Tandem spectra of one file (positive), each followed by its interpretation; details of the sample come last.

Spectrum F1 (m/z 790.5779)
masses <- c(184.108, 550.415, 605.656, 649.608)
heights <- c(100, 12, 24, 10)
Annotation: Tentative composition C46H81NO7P+. A better scan would help confirm this. Eluted at 1157 s.

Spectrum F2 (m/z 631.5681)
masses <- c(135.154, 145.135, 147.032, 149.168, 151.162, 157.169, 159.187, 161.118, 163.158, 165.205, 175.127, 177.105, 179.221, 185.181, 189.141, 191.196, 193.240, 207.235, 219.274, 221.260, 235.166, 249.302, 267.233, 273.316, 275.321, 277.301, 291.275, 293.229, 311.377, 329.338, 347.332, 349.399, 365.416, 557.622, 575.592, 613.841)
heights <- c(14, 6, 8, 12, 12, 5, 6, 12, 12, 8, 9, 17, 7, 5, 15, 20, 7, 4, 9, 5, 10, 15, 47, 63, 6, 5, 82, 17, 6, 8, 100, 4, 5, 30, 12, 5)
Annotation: Tentative composition C41H75O4+. Some main peaks are unassigned, so the spectrum may be mixed. Eluted at 1155 s.

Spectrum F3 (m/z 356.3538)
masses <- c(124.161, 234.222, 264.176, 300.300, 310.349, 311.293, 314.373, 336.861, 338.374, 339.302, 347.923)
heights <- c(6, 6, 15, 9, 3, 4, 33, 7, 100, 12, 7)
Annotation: Tentative composition C22H46NO2+. Some main peaks are unassigned, so the spectrum may be mixed. Eluted at 1169 s.

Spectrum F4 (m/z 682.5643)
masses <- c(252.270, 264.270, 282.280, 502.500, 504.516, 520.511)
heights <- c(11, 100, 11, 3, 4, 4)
assignment <- c("C17H34N+", "C18H34N+", "C18H36NO+", NA, "C34H66NO+ (loss of C6H10O6)", NA)
Annotation: Probably HexCer 34:1;O2, C40H77NO8, as [M+H-H2O]+. Estimated probability 0.81. Eluted at 1150 s.

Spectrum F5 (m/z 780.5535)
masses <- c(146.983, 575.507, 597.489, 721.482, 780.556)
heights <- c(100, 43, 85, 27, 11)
assignment <- c("C2H5NaO4P+", "C37H67O4+", NA, "C39H71NaO8P+ (loss of C3H9N)", "C42H80NNaO8P+ precursor")
Annotation: Ion C42H80NNaO8P+, likely [M+Na]+ of C42H80NO8P; structure open. Class: Glycerophospholipids. Estimated probability 0.83. Eluted at 1148 s.

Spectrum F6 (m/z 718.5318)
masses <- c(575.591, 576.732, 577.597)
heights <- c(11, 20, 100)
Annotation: Tentative composition C39H75NO8P+. What was isolated is the M+2 isotope of that ion. Eluted at 1159 s.

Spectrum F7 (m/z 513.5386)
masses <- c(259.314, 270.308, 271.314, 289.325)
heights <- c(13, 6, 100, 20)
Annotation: Likely inorganic or metal-containing ion. A better scan would help confirm this. Estimated probability 0.78. Eluted at 1197 s.

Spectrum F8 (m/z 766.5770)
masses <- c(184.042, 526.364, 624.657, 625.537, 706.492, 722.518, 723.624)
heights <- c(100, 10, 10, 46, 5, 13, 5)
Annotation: Tentative composition C44H81NO7P+. Eluted at 1185 s.

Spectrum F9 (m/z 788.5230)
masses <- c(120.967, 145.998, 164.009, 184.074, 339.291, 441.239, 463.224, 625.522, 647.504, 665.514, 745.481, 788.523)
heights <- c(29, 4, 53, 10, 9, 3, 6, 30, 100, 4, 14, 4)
assignment <- c(NA, NA, "C2H8NNaO4P+", NA, "C21H39O3+", NA, "C23H37NaO6P+", "C41H69O4+ (loss of C2H7NNaO4P)", NA, NA, "C41H71NaO8P+ (loss of C2H5N)", "C43H76NNaO8P+ precursor")
Annotation: Tentative composition C43H76NNaO8P+. Class: Glycerophospholipids. Estimated probability 0.84. Eluted at 1168 s.

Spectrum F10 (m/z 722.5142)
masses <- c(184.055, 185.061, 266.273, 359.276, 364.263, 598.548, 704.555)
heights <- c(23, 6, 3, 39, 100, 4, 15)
assignment <- c(NA, NA, NA, "C27H35+", "C18H39NO4P+", NA, NA)
Annotation: Ion C41H73NO7P+, likely [M+H]+ of C41H72NO7P; structure open. Class: Glycerophospholipids. A better scan would help confirm this. Estimated probability 0.77. Eluted at 1138 s.

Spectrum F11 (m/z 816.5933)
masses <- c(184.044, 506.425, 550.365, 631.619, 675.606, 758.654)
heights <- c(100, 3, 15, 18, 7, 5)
assignment <- c(NA, NA, NA, "C46H79+ (loss of C2H4NO7P)", NA, NA)
Annotation: Tentative composition C48H83NO7P+. A better scan would help confirm this. Estimated probability 0.72. Eluted at 1165 s.

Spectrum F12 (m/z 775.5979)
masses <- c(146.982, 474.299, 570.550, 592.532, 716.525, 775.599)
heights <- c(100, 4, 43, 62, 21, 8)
assignment <- c(NA, "C24H45NO6P+", NA, "C37H70NO4+ (loss of C5H14NO4P)", "C39H75NO8P+ (loss of C3H9N)", "C42H84N2O8P+ precursor")
Annotation: Tentative composition C42H84N2O8P+. Class: Glycerophospholipids. A better scan would help confirm this. Estimated probability 0.81. Eluted at 1173 s.

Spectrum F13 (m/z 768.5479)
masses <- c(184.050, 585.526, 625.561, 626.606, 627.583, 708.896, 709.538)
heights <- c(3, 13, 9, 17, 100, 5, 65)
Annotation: Composition C43H77NO8P+; not identified further. What was isolated is the M+2 isotope of that ion. Eluted at 1168 s.

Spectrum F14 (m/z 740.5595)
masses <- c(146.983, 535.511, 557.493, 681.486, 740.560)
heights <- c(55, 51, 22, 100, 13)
assignment <- c("C2H5NaO4P+", "C35H67O3+", "C35H66NaO3+ (loss of C5H14NO4P)", "C37H71NaO7P+ (loss of C3H9N)", "C40H80NNaO7P+ precursor")
Annotation: Tentatively the lipid PC O-32:1 (C40H80NO7P, [M+Na]+). Estimated probability 0.55. Eluted at 1196 s.

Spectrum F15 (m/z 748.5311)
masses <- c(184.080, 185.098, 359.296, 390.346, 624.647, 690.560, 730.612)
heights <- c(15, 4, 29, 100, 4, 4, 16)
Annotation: Composition C43H75NO7P+; not identified further. A better scan would help confirm this. Eluted at 1150 s.

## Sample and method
Organism or sample type: Homo sapiens
Acquired on: LTQ Orbitrap Velos
Material: cells
Strain: HEK293T
Time: 48 h
Treatment: viral protein orf9c plasmid
Title: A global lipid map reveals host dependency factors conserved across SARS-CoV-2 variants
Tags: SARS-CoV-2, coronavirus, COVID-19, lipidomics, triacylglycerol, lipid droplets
